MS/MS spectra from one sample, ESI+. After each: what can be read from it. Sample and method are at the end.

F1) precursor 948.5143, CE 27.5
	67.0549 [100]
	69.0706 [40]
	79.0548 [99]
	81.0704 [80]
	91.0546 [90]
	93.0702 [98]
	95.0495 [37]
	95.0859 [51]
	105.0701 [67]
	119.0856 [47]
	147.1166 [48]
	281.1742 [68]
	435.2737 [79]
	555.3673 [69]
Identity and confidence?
Low-mass fragments fit 147.1166 C11H15+, 119.0856 C9H11+, 105.0701 C8H9+, 95.0859 C7H11+, 95.0495 C6H7O+, 93.0702 C7H9+, 91.0546 C7H7+, 81.0704 C6H9+, 79.0548 C6H7+, 69.0706 C5H9+, 67.0549 C5H7+. Possible markers: 91.0546 (benzyl or tropylium). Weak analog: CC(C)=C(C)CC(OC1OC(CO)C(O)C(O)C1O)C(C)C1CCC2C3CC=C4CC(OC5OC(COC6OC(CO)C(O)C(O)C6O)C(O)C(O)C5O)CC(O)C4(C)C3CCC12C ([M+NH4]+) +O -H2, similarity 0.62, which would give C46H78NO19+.

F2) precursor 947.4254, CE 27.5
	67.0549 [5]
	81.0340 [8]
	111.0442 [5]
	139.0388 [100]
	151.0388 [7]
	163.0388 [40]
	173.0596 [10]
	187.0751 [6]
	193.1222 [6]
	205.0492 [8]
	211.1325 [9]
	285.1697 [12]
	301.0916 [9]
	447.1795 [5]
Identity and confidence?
Low-mass fragments fit 139.0388 C7H7O3+, 111.0442 C6H7O2+, 81.0340 C5H5O+.

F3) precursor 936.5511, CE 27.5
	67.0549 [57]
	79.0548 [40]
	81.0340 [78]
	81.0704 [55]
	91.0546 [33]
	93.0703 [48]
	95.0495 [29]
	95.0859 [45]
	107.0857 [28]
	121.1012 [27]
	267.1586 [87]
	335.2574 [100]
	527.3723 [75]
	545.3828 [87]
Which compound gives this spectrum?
Low-mass fragments fit 121.1012 C9H13+, 107.0857 C8H11+, 95.0859 C7H11+, 95.0495 C6H7O+, 93.0703 C7H9+, 91.0546 C7H7+, 81.0704 C6H9+, 81.0340 C5H5O+, 79.0548 C6H7+, 67.0549 C5H7+. Possible markers: 91.0546 (benzyl or tropylium).

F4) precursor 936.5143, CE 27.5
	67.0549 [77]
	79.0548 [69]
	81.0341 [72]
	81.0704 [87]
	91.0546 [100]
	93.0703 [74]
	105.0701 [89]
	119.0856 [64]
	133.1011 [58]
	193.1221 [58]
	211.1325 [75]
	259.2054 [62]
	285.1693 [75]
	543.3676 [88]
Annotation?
Ion formula probably C45H78NO19+. Confidence 0.63.
Fragment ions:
- m/z 67.0549 C5H7+
- m/z 79.0548 C6H7+
- m/z 81.0341 C5H5O+
- m/z 81.0704 C6H9+
- m/z 91.0546 C7H7+
- m/z 93.0703 C7H9+
- m/z 105.0701 C8H9+
- m/z 119.0856 C9H11+
- m/z 133.1011 C10H13+
- m/z 193.1221 C12H17O2+
- m/z 211.1325 C12H19O3+
- m/z 259.2054 C18H27O+
- m/z 285.1693 C15H25O5+
- m/z 543.3676 C33H51O6+

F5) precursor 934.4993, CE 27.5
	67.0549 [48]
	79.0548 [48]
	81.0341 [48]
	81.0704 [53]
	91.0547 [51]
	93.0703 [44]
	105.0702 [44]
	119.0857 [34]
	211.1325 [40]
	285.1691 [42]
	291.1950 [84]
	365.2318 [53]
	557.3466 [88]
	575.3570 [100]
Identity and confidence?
Ion C45H76NO19+, likely [M+NH4]+ of C45H72O19; structure open. Confidence 0.81.
Fragment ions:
- m/z 67.0549 C5H7+
- m/z 79.0548 C6H7+
- m/z 81.0341 C5H5O+
- m/z 81.0704 C6H9+
- m/z 91.0547 C7H7+
- m/z 93.0703 C7H9+
- m/z 105.0702 C8H9+
- m/z 119.0857 C9H11+
- m/z 211.1325 C12H19O3+
- m/z 285.1691 C15H25O5+
- m/z 291.1950 C18H27O3+
- m/z 365.2318 C21H33O5+
- m/z 557.3466 C33H49O7+
- m/z 575.3570 C33H51O8+

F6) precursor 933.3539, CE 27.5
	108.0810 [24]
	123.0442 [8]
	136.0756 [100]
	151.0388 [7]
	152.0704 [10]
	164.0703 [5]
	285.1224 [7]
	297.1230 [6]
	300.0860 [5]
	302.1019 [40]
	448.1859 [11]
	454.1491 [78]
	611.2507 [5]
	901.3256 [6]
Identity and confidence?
Low-mass fragments fit 152.0704 C8H10NO2+, 136.0756 C8H10NO+, 123.0442 C7H7O2+, 108.0810 C7H10N+. Possible markers: 136.0756 (tyrosine immonium).

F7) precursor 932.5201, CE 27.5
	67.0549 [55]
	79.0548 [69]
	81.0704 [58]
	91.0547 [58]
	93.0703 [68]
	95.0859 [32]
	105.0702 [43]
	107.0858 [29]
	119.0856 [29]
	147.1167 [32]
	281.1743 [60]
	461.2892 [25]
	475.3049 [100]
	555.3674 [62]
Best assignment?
Ion C46H78NO18+, likely [M+NH4]+ of C46H74O18; structure open. Confidence 0.76.
Fragment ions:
- m/z 67.0549 C5H7+
- m/z 79.0548 C6H7+
- m/z 81.0704 C6H9+
- m/z 91.0547 C7H7+
- m/z 93.0703 C7H9+
- m/z 95.0859 C7H11+
- m/z 105.0702 C8H9+
- m/z 107.0858 C8H11+
- m/z 119.0856 C9H11+
- m/z 147.1167 C11H15+
- m/z 281.1743 C16H25O4+
- m/z 461.2892 C27H41O6+
- m/z 475.3049 C28H43O6+
- m/z 555.3674 C34H51O6+

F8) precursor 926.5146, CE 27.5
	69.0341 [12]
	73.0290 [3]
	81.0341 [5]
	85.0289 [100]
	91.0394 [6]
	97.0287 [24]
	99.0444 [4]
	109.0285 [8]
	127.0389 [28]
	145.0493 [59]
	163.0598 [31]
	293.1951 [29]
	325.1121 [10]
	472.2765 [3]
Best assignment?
Low-mass fragments fit 127.0389 C6H7O3+, 109.0285 C6H5O2+, 97.0287 C5H5O2+, 91.0394 C3H7O3+, 85.0289 C4H5O2+, 81.0341 C5H5O+, 69.0341 C4H5O+.

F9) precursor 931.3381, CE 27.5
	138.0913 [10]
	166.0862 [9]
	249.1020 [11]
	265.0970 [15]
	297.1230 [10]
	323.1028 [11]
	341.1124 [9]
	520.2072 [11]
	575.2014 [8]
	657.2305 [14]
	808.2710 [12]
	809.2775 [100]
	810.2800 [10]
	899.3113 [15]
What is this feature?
Losses from the precursor: CH4O to 899.3113. Low-mass fragments fit 138.0913 C8H12NO+.

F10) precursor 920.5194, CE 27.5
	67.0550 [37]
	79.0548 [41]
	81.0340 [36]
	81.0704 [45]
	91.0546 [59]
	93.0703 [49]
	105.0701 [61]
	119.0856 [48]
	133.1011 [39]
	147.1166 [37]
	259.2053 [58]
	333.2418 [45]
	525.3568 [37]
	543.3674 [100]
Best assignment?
Ion C45H78NO18+, likely [M+NH4]+ of C45H74O18; structure open. Confidence 0.81.
Fragment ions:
- m/z 67.0550 C5H7+
- m/z 79.0548 C6H7+
- m/z 81.0340 C5H5O+
- m/z 81.0704 C6H9+
- m/z 91.0546 C7H7+
- m/z 93.0703 C7H9+
- m/z 105.0701 C8H9+
- m/z 119.0856 C9H11+
- m/z 133.1011 C10H13+
- m/z 147.1166 C11H15+
- m/z 259.2053 C18H27O+
- m/z 333.2418 C21H33O3+
- m/z 543.3674 C33H51O6+

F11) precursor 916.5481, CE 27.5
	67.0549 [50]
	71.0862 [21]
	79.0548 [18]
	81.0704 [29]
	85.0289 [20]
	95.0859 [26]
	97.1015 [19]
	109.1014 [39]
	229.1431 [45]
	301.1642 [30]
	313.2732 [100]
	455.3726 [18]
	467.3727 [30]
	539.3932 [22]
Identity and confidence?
Low-mass fragments fit 109.1014 C8H13+, 97.1015 C7H13+, 95.0859 C7H11+, 85.0289 C4H5O2+, 81.0704 C6H9+, 79.0548 C6H7+, 71.0862 C5H11+.

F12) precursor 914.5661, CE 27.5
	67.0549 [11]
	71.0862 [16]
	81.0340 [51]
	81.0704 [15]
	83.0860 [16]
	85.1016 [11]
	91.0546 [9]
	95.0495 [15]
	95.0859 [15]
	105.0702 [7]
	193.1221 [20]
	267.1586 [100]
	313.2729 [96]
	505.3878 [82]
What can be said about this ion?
Low-mass fragments fit 105.0702 C8H9+, 95.0859 C7H11+, 95.0495 C6H7O+, 91.0546 C7H7+, 85.1016 C6H13+, 83.0860 C6H11+, 81.0704 C6H9+, 81.0340 C5H5O+, 71.0862 C5H11+, 67.0549 C5H7+.

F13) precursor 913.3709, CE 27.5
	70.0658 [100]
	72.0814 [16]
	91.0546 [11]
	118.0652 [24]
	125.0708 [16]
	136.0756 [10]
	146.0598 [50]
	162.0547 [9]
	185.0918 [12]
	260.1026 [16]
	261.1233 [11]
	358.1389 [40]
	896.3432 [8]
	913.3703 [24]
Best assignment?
Low-mass fragments fit 136.0756 C8H10NO+, 125.0708 C6H9N2O+, 118.0652 C8H8N+, 91.0546 C7H7+, 72.0814 C4H10N+, 70.0658 C4H8N+. Possible markers: 70.0658 (proline immonium).

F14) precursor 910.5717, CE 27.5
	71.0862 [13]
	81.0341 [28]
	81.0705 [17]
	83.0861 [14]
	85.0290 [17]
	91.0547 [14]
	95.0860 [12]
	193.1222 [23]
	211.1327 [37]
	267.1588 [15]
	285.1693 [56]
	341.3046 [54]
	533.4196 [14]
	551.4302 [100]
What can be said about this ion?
Ion C45H84NO17+, likely [M+NH4]+ of C45H80O17; structure open. Confidence 0.81.
Fragment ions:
- m/z 71.0862 C5H11+
- m/z 81.0341 C5H5O+
- m/z 81.0705 C6H9+
- m/z 83.0861 C6H11+
- m/z 85.0290 C4H5O2+
- m/z 91.0547 C7H7+
- m/z 95.0860 C7H11+
- m/z 193.1222 C12H17O2+
- m/z 211.1327 C12H19O3+
- m/z 267.1588 C15H23O4+
- m/z 285.1693 C15H25O5+
- m/z 341.3046 C21H41O3+
- m/z 533.4196 C33H57O5+
- m/z 551.4302 C33H59O6+

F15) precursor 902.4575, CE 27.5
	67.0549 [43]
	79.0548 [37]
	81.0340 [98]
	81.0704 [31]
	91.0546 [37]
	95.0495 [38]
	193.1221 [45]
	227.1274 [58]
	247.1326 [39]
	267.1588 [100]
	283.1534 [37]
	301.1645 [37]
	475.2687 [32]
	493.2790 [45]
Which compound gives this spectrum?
Low-mass fragments fit 95.0495 C6H7O+, 91.0546 C7H7+, 81.0704 C6H9+, 81.0340 C5H5O+, 79.0548 C6H7+. Possible markers: 91.0546 (benzyl or tropylium).

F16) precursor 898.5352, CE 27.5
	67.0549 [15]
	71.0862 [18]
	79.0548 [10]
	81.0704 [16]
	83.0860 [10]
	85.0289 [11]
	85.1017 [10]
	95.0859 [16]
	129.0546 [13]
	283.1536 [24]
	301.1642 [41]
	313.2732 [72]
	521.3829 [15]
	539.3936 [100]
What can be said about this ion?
Ion C43H80NO18+, likely [M+NH4]+ of C43H76O18; structure open. Confidence 0.89.
Fragment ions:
- m/z 67.0549 C5H7+
- m/z 71.0862 C5H11+
- m/z 79.0548 C6H7+
- m/z 81.0704 C6H9+
- m/z 83.0860 C6H11+
- m/z 85.0289 C4H5O2+
- m/z 85.1017 C6H13+
- m/z 95.0859 C7H11+
- m/z 129.0546 C6H9O3+
- m/z 283.1536 C15H23O5+
- m/z 301.1642 C15H25O6+
- m/z 313.2732 C19H37O3+
- m/z 521.3829 C31H53O6+
- m/z 539.3936 C31H55O7+

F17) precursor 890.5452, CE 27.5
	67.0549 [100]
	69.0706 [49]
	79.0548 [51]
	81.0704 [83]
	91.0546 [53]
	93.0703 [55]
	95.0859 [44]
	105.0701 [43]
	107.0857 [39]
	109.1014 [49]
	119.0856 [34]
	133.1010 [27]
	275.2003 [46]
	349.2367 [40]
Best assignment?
Ion formula probably C45H80NO16+. Confidence 0.56.
Fragment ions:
- m/z 67.0549 C5H7+
- m/z 69.0706 C5H9+
- m/z 79.0548 C6H7+
- m/z 81.0704 C6H9+
- m/z 91.0546 C7H7+
- m/z 93.0703 C7H9+
- m/z 95.0859 C7H11+
- m/z 105.0701 C8H9+
- m/z 107.0857 C8H11+
- m/z 109.1014 C8H13+
- m/z 119.0856 C9H11+
- m/z 133.1010 C10H13+
- m/z 275.2003 C18H27O2+
- m/z 349.2367 C21H33O4+

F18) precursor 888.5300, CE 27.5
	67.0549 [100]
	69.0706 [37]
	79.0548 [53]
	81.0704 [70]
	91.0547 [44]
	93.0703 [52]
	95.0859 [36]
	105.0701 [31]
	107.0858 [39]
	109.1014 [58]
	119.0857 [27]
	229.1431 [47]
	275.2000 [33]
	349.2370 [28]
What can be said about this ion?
Low-mass fragments fit 119.0857 C9H11+, 109.1014 C8H13+, 107.0858 C8H11+, 105.0701 C8H9+, 95.0859 C7H11+, 93.0703 C7H9+, 91.0547 C7H7+, 81.0704 C6H9+, 79.0548 C6H7+, 69.0706 C5H9+. Possible markers: 91.0547 (benzyl or tropylium).

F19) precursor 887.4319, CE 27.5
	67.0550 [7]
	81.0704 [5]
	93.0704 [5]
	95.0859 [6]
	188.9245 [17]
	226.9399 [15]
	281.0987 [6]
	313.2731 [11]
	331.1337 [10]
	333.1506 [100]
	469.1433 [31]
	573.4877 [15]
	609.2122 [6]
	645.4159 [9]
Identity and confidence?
Low-mass fragments fit 95.0859 C7H11+, 93.0704 C7H9+, 81.0704 C6H9+.

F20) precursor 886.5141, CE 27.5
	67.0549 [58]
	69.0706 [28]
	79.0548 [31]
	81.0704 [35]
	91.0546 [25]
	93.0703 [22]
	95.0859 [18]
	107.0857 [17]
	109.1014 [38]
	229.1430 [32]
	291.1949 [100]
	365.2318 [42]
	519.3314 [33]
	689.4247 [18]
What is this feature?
Ion C45H76NO16+, likely [M+NH4]+ of C45H72O16; structure open. Confidence 0.81.
Fragment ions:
- m/z 67.0549 C5H7+
- m/z 69.0706 C5H9+
- m/z 79.0548 C6H7+
- m/z 81.0704 C6H9+
- m/z 91.0546 C7H7+
- m/z 93.0703 C7H9+
- m/z 95.0859 C7H11+
- m/z 107.0857 C8H11+
- m/z 109.1014 C8H13+
- m/z 229.1430 C12H21O4+
- m/z 291.1949 C18H27O3+
- m/z 365.2318 C21H33O5+
- m/z 519.3314 C30H47O7+
- m/z 689.4247 C39H61O10+ (loss of C6H15NO6)

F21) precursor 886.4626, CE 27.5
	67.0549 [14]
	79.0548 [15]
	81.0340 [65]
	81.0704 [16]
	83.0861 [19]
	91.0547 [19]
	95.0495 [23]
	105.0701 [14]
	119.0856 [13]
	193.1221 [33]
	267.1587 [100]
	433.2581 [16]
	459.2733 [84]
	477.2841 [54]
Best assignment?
Low-mass fragments fit 119.0856 C9H11+, 105.0701 C8H9+, 95.0495 C6H7O+, 91.0547 C7H7+, 83.0861 C6H11+, 81.0704 C6H9+, 81.0340 C5H5O+, 79.0548 C6H7+, 67.0549 C5H7+. Possible markers: 91.0547 (benzyl or tropylium).

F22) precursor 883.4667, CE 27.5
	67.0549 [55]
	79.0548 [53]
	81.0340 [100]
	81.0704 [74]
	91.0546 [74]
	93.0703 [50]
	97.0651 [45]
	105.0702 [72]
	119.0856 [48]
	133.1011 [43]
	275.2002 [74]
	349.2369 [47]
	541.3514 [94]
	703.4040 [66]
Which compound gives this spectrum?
Ion C45H71O17+, likely [M+H]+ of C45H70O17; structure open. Confidence 0.82.
Fragment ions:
- m/z 67.0549 C5H7+
- m/z 79.0548 C6H7+
- m/z 81.0340 C5H5O+
- m/z 81.0704 C6H9+
- m/z 91.0546 C7H7+
- m/z 93.0703 C7H9+
- m/z 97.0651 C6H9O+
- m/z 105.0702 C8H9+
- m/z 119.0856 C9H11+
- m/z 133.1011 C10H13+
- m/z 275.2002 C18H27O2+
- m/z 349.2369 C21H33O4+
- m/z 541.3514 C33H49O6+
- m/z 703.4040 C39H59O11+ (loss of C6H12O6)

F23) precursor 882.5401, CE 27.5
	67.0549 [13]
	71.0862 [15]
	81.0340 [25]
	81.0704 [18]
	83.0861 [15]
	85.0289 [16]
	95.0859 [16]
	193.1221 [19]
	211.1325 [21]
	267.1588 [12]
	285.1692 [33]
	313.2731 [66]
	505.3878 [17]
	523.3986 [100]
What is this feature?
Ion C43H80NO17+, likely [M+NH4]+ of C43H76O17; structure open. Confidence 0.81.
Fragment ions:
- m/z 67.0549 C5H7+
- m/z 71.0862 C5H11+
- m/z 81.0340 C5H5O+
- m/z 81.0704 C6H9+
- m/z 83.0861 C6H11+
- m/z 85.0289 C4H5O2+
- m/z 95.0859 C7H11+
- m/z 193.1221 C12H17O2+
- m/z 211.1325 C12H19O3+
- m/z 267.1588 C15H23O4+
- m/z 285.1692 C15H25O5+
- m/z 313.2731 C19H37O3+
- m/z 505.3878 C31H53O5+
- m/z 523.3986 C31H55O6+

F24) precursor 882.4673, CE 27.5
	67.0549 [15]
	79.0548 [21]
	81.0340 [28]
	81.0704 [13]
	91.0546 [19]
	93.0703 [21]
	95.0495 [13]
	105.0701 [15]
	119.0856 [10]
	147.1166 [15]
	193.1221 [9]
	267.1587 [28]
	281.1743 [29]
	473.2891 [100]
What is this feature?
Low-mass fragments fit 147.1166 C11H15+, 119.0856 C9H11+, 105.0701 C8H9+, 95.0495 C6H7O+, 93.0703 C7H9+, 91.0546 C7H7+, 81.0704 C6H9+, 81.0340 C5H5O+, 79.0548 C6H7+, 67.0549 C5H7+. Possible markers: 91.0546 (benzyl or tropylium).

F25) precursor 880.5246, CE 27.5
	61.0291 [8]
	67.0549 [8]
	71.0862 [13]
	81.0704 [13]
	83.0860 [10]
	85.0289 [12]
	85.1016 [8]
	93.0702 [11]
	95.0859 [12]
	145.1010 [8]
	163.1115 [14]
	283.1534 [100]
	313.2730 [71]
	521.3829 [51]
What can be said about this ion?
Ion C43H78NO17+, likely [M+NH4]+ of C43H74O17; structure open. Confidence 0.77.
Fragment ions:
- m/z 61.0291 C2H5O2+
- m/z 67.0549 C5H7+
- m/z 71.0862 C5H11+
- m/z 81.0704 C6H9+
- m/z 83.0860 C6H11+
- m/z 85.0289 C4H5O2+
- m/z 85.1016 C6H13+
- m/z 93.0702 C7H9+
- m/z 95.0859 C7H11+
- m/z 145.1010 C11H13+
- m/z 163.1115 C11H15O+
- m/z 283.1534 C15H23O5+
- m/z 313.2730 C19H37O3+
- m/z 521.3829 C31H53O6+

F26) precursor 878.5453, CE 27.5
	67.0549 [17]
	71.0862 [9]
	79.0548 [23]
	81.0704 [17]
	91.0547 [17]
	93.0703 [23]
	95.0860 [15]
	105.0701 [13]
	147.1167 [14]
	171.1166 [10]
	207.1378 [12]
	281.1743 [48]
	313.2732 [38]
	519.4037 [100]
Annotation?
Ion C44H80NO16+, likely [M+NH4]+ of C44H76O16; structure open. Confidence 0.77.
Fragment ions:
- m/z 67.0549 C5H7+
- m/z 71.0862 C5H11+
- m/z 79.0548 C6H7+
- m/z 81.0704 C6H9+
- m/z 91.0547 C7H7+
- m/z 93.0703 C7H9+
- m/z 95.0860 C7H11+
- m/z 105.0701 C8H9+
- m/z 147.1167 C11H15+
- m/z 171.1166 C13H15+
- m/z 207.1378 C13H19O2+
- m/z 281.1743 C16H25O4+
- m/z 313.2732 C19H37O3+
- m/z 519.4037 C32H55O5+

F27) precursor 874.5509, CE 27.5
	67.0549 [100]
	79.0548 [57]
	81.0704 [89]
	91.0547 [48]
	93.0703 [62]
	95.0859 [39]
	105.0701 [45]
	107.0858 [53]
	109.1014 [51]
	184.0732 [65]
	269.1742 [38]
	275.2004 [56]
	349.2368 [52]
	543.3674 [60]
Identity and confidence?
Low-mass fragments fit 109.1014 C8H13+, 107.0858 C8H11+, 105.0701 C8H9+, 95.0859 C7H11+, 93.0703 C7H9+, 91.0547 C7H7+, 81.0704 C6H9+, 79.0548 C6H7+. Possible markers: 91.0547 (benzyl or tropylium).

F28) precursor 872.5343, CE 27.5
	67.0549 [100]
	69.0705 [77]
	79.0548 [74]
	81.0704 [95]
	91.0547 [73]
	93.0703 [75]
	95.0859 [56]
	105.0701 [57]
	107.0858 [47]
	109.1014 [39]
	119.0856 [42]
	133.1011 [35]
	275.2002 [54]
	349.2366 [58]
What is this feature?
Low-mass fragments fit 133.1011 C10H13+, 119.0856 C9H11+, 109.1014 C8H13+, 107.0858 C8H11+, 105.0701 C8H9+, 95.0859 C7H11+, 93.0703 C7H9+, 91.0547 C7H7+, 81.0704 C6H9+, 79.0548 C6H7+, 69.0705 C5H9+, 67.0549 C5H7+. Possible markers: 91.0547 (benzyl or tropylium).

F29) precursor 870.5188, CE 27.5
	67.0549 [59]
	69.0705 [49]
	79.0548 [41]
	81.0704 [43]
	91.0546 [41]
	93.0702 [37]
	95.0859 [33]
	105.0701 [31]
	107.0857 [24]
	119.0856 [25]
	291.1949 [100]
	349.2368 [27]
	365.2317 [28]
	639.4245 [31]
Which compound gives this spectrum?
Low-mass fragments fit 119.0856 C9H11+, 107.0857 C8H11+, 105.0701 C8H9+, 95.0859 C7H11+, 93.0702 C7H9+, 91.0546 C7H7+, 81.0704 C6H9+, 79.0548 C6H7+, 69.0705 C5H9+, 67.0549 C5H7+. Possible markers: 91.0546 (benzyl or tropylium). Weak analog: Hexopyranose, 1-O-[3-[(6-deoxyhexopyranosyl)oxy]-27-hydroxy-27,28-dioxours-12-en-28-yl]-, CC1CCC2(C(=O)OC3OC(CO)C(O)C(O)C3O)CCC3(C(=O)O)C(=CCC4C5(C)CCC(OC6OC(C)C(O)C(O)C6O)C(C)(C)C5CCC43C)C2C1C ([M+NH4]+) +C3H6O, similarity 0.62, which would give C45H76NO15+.
